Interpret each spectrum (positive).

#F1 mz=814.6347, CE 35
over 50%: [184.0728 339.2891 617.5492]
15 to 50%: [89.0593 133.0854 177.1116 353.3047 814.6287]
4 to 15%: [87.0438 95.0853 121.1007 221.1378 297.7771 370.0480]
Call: Likely the lipid PC 38:2 (C46H88NO8P, [M+H]+). A better scan would help confirm this. Confidence 0.90. The spectrum may be mixed. Retention 507 s.

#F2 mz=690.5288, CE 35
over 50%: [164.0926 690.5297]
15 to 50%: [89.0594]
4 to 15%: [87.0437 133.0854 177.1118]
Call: Small ions: 164.0926 C7H10N5+, 89.0594 C4H9O2+. No formula scored well. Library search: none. The spectrum may be mixed. Retention 500 s.

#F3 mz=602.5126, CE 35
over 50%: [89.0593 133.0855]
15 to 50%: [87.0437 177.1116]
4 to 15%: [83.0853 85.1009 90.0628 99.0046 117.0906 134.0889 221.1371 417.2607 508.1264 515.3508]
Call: Small ions: 117.0906 C6H13O2+, 89.0593 C4H9O2+, 87.0437 C4H7O2+, 85.1009 C6H13+, 83.0853 C6H11+. No formula scored well. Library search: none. The spectrum may be mixed. Retention 506 s.

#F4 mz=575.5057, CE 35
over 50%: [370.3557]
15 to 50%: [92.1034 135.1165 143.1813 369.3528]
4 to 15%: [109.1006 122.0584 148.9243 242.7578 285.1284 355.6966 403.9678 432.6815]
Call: Small ions: 135.1165 C10H15+, 109.1006 C8H13+. No formula scored well. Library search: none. Retention 502 s.

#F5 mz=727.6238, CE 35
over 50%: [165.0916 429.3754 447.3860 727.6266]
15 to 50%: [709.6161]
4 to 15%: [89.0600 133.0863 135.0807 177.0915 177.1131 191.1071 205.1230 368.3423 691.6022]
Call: Tentative composition C43H84NO7+. The selected precursor is its M+1 isotope peak. The spectrum may be mixed. Retention 506 s.

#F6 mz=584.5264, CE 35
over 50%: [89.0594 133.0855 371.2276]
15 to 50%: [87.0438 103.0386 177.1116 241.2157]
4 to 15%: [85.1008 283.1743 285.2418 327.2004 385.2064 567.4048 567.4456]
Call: Tentative composition C35H70NO5+. Retention 508 s.

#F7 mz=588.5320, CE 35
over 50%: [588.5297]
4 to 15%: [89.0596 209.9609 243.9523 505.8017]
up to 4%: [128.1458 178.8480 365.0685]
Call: Tentative composition C36H71NNaO3+. Another ion of the same compound would help confirm this. Retention 502 s.

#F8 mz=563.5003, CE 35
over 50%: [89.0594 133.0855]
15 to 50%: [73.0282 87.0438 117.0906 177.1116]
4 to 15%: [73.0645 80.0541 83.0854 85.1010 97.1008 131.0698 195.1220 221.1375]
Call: Tentative composition C36H67O4+. Confidence 0.82. The spectrum may be mixed. Retention 499 s.

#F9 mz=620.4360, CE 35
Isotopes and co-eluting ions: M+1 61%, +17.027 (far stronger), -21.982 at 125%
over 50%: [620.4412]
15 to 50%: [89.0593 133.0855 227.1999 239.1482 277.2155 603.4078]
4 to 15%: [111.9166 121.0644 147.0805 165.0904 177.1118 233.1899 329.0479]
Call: Neutral losses: NH3 to 603.4078. Small ions: 121.0644 C8H9O+, 89.0593 C4H9O2+. No formula scored well. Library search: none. Retention 499 s.

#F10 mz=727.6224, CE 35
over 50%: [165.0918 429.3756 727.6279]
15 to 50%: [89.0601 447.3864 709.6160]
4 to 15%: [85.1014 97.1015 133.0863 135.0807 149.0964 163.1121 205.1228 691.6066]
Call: Small ions: 97.1015 C7H13+, 89.0601 C4H9O2+, 85.1014 C6H13+. No formula scored well. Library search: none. The spectrum may be mixed. Retention 498 s.

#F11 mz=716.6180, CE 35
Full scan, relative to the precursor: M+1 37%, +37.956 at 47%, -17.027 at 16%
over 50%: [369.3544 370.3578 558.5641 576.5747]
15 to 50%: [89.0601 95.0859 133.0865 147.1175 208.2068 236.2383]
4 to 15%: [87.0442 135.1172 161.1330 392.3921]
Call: Small ions: 95.0859 C7H11+, 89.0601 C4H9O2+, 87.0442 C4H7O2+. No formula scored well. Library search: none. Retention 510 s.

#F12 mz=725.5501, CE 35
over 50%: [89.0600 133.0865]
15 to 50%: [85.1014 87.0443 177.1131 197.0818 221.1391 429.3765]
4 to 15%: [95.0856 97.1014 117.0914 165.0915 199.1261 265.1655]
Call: Small ions: 97.1014 C7H13+, 95.0856 C7H11+, 89.0600 C4H9O2+, 87.0443 C4H7O2+, 85.1014 C6H13+. No formula scored well. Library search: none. The spectrum may be mixed. Retention 510 s.

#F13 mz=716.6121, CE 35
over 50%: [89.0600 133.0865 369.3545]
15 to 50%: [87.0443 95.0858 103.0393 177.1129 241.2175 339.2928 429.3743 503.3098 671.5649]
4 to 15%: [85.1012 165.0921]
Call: Small ions: 95.0858 C7H11+, 89.0600 C4H9O2+, 87.0443 C4H7O2+, 85.1012 C6H13+. No formula scored well. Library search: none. Retention 507 s.

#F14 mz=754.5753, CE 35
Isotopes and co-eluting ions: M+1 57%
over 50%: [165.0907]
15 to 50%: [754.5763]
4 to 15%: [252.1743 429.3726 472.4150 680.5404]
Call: Candidate ion formulas, none certain: C50H76NO4+ (80% of fragment height). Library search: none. Retention 507 s.

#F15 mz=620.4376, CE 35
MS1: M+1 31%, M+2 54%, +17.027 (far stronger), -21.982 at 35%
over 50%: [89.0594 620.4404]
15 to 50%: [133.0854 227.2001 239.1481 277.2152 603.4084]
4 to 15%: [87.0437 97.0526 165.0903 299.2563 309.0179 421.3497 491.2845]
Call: Small ions: 89.0594 C4H9O2+, 87.0437 C4H7O2+. No formula scored well. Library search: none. Retention 504 s.

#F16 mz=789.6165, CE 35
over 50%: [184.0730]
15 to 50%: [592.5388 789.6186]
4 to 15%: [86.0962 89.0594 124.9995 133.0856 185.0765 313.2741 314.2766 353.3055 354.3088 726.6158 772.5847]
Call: A weak lead: PC 36:1, C44H86NO8P, [M+H]+. The selected precursor is its M+1 isotope peak. Confidence 0.69. Retention 502 s.

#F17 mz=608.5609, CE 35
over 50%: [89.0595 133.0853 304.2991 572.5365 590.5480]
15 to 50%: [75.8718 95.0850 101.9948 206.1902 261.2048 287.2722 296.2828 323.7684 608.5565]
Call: Neutral losses: H2O to 590.5480. Tentative composition C38H74NO4+. Confidence 0.74. The spectrum may be mixed. Retention 500 s.

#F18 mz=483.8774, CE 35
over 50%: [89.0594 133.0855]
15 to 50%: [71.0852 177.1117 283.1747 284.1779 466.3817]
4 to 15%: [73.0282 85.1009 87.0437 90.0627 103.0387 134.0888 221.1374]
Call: Small ions: 103.0387 C4H7O3+, 89.0594 C4H9O2+, 87.0437 C4H7O2+, 85.1009 C6H13+, 73.0282 C3H5O2+, 71.0852 C5H11+. No formula scored well. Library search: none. The spectrum may be mixed. Retention 499 s.

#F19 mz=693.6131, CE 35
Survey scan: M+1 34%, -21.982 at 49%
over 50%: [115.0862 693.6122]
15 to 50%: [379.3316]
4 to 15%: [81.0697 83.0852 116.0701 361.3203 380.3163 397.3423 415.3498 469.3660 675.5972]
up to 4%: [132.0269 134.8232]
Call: C42H81N2O5+; most likely C42H80N2O5 as [M+H]+. No structure assigned. Likely class: Carboxylic acids and derivatives. Confidence 0.90. Retention 508 s.
Ranked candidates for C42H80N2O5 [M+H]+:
  CCCCCCCCCC=CCCCCCCCC(=O)OC(CCCCCCCCC)CCCCCCCC(=O)NC(CCCN)C(=O)O 30%
  CCCCCCCCCCCCCCCC(CC(=O)NC(CCCN)C(=O)O)OC(=O)CCCCCCCCCC1CC1CCCCCC 10%
  other 60%

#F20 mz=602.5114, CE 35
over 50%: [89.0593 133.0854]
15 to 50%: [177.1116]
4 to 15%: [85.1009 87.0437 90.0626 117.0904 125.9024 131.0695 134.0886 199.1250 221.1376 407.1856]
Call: Tentative composition C36H69NNaO4+. Another ion of the same compound would help confirm this. Confidence 0.71. The spectrum may be mixed. Retention 501 s.

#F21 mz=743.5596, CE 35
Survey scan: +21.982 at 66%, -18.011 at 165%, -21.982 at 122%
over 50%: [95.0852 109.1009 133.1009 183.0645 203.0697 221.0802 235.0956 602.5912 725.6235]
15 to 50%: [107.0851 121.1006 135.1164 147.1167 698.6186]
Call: Small ions: 147.1167 C11H15+, 135.1164 C10H15+, 121.1006 C9H13+, 109.1009 C8H13+, 107.0851 C8H11+, 95.0852 C7H11+. No formula scored well. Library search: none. Retention 510 s.

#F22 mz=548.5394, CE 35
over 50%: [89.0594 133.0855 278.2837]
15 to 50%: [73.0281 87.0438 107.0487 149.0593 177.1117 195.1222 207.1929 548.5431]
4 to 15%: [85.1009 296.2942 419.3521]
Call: Tentative composition C36H70NO2+. Confidence 0.55. The spectrum may be mixed. Retention 500 s.

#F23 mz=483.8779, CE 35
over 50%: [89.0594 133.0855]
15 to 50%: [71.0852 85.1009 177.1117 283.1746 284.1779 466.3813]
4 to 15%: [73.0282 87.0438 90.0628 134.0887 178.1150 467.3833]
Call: Small ions: 89.0594 C4H9O2+, 87.0438 C4H7O2+, 85.1009 C6H13+, 73.0282 C3H5O2+, 71.0852 C5H11+. No formula scored well. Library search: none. The spectrum may be mixed. Retention 504 s.

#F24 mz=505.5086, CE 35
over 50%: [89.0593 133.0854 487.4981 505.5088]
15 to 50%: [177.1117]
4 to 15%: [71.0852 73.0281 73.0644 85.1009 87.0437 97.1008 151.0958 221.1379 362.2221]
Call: Neutral losses: H2O to 487.4981. Small ions: 89.0593 C4H9O2+, 87.0437 C4H7O2+, 85.1009 C6H13+, 73.0644 C4H9O+, 73.0281 C3H5O2+, 71.0852 C5H11+. No formula scored well. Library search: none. The spectrum may be mixed. Retention 509 s.

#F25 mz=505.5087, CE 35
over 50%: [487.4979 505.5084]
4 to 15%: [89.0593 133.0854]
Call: Neutral losses: H2O to 487.4979. Candidate ion formulas, none certain: C33H65N2O+ (53% of fragment height). Top candidate: [M+H]+ of C33H64N2O. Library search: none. The spectrum may be mixed. Retention 506 s.

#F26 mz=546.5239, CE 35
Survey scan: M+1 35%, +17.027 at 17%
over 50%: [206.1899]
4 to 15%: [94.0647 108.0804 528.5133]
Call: Neutral losses: H2O to 528.5133. Likely the lipid Cer 36:2;O2 (C36H69NO3, [M+H-H2O]+). Confidence 0.71. Retention 500 s.

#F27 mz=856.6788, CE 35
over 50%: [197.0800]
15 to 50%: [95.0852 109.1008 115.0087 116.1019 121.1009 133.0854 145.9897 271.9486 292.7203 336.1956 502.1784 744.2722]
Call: Small ions: 121.1009 C9H13+, 109.1008 C8H13+, 95.0852 C7H11+. No formula scored well. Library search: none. Retention 503 s.

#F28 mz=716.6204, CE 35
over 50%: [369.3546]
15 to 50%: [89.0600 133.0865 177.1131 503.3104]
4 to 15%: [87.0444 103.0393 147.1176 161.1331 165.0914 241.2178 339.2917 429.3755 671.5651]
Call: Small ions: 103.0393 C4H7O3+, 89.0600 C4H9O2+, 87.0444 C4H7O2+. No formula scored well. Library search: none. The spectrum may be mixed. Retention 508 s.

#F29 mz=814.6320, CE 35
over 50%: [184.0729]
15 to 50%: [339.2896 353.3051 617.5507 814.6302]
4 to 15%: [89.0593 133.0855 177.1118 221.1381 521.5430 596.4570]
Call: [M+H]+ of PC 38:2, C46H88NO8P. A better scan would help confirm this. Confidence 0.91. The spectrum may be mixed. Retention 503 s.

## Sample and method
Source: Homo sapiens
Instrument: Obitrap ID-X Tribrid
Study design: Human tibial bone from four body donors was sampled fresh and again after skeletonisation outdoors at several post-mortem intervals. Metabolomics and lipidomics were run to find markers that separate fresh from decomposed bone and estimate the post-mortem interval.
This injection: material: tibial bone; time: 219 days post-mortem; clinical group: deceased body donor; method: reversed-phase C18, positive ESI, lipidomics; decomposition stage: Skeletonised
Study: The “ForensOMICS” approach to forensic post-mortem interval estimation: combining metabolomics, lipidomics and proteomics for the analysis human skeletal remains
